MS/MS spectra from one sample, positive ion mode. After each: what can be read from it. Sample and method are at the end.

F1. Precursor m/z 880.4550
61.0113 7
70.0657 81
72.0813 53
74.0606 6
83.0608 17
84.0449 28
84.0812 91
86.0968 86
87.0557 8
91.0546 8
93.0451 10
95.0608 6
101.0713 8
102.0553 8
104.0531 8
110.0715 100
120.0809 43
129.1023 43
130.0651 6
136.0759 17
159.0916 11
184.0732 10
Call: Small ions: 159.0916 C10H11N2+, 130.0651 C9H8N+, 120.0809 C8H10N+, 110.0715 C5H8N3+, 102.0553 C4H8NO2+, 101.0713 C4H9N2O+, 95.0608 C5H7N2+, 93.0451 C5H5N2+, 91.0546 C7H7+, 87.0557 C3H7N2O+, 86.0968 C5H12N+, 84.0812 C5H10N+, 84.0449 C4H6NO+, 83.0608 C4H7N2+, 74.0606 C3H8NO+, 72.0813 C4H10N+, 70.0657 C4H8N+. Commonly read as 120.0809 (phenylalanine immonium), 110.0715 (histidine immonium), 84.0812 (lysine or pipecolate immonium), though other structures fit. Formula: undetermined. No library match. Retention 2.5 min.

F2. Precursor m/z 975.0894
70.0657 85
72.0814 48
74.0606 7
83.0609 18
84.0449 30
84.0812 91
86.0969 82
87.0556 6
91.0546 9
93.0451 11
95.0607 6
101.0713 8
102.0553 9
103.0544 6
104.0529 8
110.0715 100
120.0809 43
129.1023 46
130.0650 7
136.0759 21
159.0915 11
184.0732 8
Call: Small ions: 159.0915 C10H11N2+, 130.0650 C9H8N+, 120.0809 C8H10N+, 110.0715 C5H8N3+, 103.0544 C8H7+, 102.0553 C4H8NO2+, 101.0713 C4H9N2O+, 95.0607 C5H7N2+, 93.0451 C5H5N2+, 91.0546 C7H7+, 87.0556 C3H7N2O+, 86.0969 C5H12N+, 84.0812 C5H10N+, 84.0449 C4H6NO+, 83.0609 C4H7N2+, 74.0606 C3H8NO+, 72.0814 C4H10N+, 70.0657 C4H8N+. Commonly read as 120.0809 (phenylalanine immonium), 110.0715 (histidine immonium), 84.0812 (lysine or pipecolate immonium), though other structures fit. Formula: undetermined. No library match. Retention 2.6 min.

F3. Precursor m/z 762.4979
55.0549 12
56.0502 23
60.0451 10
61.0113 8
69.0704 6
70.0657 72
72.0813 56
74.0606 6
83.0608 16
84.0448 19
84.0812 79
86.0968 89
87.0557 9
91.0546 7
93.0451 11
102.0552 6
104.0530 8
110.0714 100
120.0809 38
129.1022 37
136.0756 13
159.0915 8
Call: Small ions: 159.0915 C10H11N2+, 120.0809 C8H10N+, 110.0714 C5H8N3+, 102.0552 C4H8NO2+, 93.0451 C5H5N2+, 91.0546 C7H7+, 87.0557 C3H7N2O+, 86.0968 C5H12N+, 84.0812 C5H10N+, 84.0448 C4H6NO+, 83.0608 C4H7N2+, 74.0606 C3H8NO+, 72.0813 C4H10N+, 70.0657 C4H8N+, 69.0704 C5H9+, 60.0451 C2H6NO+, 56.0502 C3H6N+, 55.0549 C4H7+. Commonly read as 120.0809 (phenylalanine immonium), 110.0714 (histidine immonium), 84.0812 (lysine or pipecolate immonium), though other structures fit. Formula: undetermined. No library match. Retention 2.6 min.

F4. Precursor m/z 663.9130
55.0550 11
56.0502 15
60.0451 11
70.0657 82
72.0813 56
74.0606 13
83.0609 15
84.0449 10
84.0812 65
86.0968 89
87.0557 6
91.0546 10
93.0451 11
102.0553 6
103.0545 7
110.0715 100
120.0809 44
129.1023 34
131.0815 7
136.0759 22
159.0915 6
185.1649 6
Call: Small ions: 159.0915 C10H11N2+, 131.0815 C5H11N2O2+, 120.0809 C8H10N+, 110.0715 C5H8N3+, 103.0545 C8H7+, 102.0553 C4H8NO2+, 93.0451 C5H5N2+, 91.0546 C7H7+, 87.0557 C3H7N2O+, 86.0968 C5H12N+, 84.0812 C5H10N+, 84.0449 C4H6NO+, 83.0609 C4H7N2+, 74.0606 C3H8NO+, 72.0813 C4H10N+, 70.0657 C4H8N+, 60.0451 C2H6NO+, 56.0502 C3H6N+, 55.0550 C4H7+. Commonly read as 120.0809 (phenylalanine immonium), 110.0715 (histidine immonium), 86.0968 (leucine or isoleucine immonium), though other structures fit. Formula: undetermined. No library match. Retention 2.6 min.

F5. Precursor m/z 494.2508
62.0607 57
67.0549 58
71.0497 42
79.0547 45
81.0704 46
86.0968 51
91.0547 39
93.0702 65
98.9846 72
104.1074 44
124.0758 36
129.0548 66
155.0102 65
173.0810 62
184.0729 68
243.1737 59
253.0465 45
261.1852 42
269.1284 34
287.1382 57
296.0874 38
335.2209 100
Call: Small ions: 104.1074 C5H14NO+, 93.0702 C7H9+, 91.0547 C7H7+, 86.0968 C5H12N+, 81.0704 C6H9+, 79.0547 C6H7+, 71.0497 C4H7O+, 67.0549 C5H7+, 62.0607 C2H8NO+. Commonly read as 104.1074 (choline), 91.0547 (benzyl or tropylium), though other structures fit. Formula candidates: C27H37NNaO6+ (96% of fragment height). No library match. Retention 2.6 min.

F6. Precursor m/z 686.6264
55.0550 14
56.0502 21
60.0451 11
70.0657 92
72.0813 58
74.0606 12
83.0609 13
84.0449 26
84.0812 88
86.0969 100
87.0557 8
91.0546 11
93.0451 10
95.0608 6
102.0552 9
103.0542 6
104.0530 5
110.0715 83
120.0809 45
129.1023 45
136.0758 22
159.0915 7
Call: Formula candidates: C41H84NO6+ (73% of fragment height). Under C41H84NO6+: peaks explained: 103.0542 C8H7+, 91.0546 C7H7+, 55.0550 C4H7+. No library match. Retention 2.6 min.

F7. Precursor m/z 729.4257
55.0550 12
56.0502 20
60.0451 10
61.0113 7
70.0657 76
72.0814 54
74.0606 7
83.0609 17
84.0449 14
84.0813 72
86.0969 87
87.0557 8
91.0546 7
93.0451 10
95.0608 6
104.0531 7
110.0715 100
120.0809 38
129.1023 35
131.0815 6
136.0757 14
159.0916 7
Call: Small ions: 159.0916 C10H11N2+, 131.0815 C5H11N2O2+, 120.0809 C8H10N+, 110.0715 C5H8N3+, 95.0608 C5H7N2+, 93.0451 C5H5N2+, 91.0546 C7H7+, 87.0557 C3H7N2O+, 86.0969 C5H12N+, 84.0813 C5H10N+, 84.0449 C4H6NO+, 83.0609 C4H7N2+, 74.0606 C3H8NO+, 72.0814 C4H10N+, 70.0657 C4H8N+, 60.0451 C2H6NO+, 56.0502 C3H6N+, 55.0550 C4H7+. Commonly read as 120.0809 (phenylalanine immonium), 110.0715 (histidine immonium), 86.0969 (leucine or isoleucine immonium), though other structures fit. Formula candidates: C35H61N4O12+ (95% of fragment height). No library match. Retention 2.7 min.

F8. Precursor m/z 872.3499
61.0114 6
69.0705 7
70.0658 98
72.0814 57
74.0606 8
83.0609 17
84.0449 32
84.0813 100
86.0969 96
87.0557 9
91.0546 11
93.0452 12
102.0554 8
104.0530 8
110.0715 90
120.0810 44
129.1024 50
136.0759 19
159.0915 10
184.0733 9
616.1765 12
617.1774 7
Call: Small ions: 159.0915 C10H11N2+, 120.0810 C8H10N+, 110.0715 C5H8N3+, 102.0554 C4H8NO2+, 93.0452 C5H5N2+, 91.0546 C7H7+, 87.0557 C3H7N2O+, 86.0969 C5H12N+, 84.0813 C5H10N+, 84.0449 C4H6NO+, 83.0609 C4H7N2+, 74.0606 C3H8NO+, 72.0814 C4H10N+, 70.0658 C4H8N+, 69.0705 C5H9+. Commonly read as 120.0810 (phenylalanine immonium), 110.0715 (histidine immonium), 84.0813 (lysine or pipecolate immonium), though other structures fit. Formula: undetermined. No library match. Retention 2.8 min.

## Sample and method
Species: Golden Syrian hamster
MS platform: Q Exactive Plus
Preparation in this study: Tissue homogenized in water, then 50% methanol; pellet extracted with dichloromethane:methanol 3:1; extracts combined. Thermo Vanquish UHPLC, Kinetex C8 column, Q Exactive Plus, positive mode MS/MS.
Sample metadata: method: C8 column, positive mode, Q Exactive Plus; health: infected with Leishmania donovani; material: spleen; treatment: antibiotics
Dataset: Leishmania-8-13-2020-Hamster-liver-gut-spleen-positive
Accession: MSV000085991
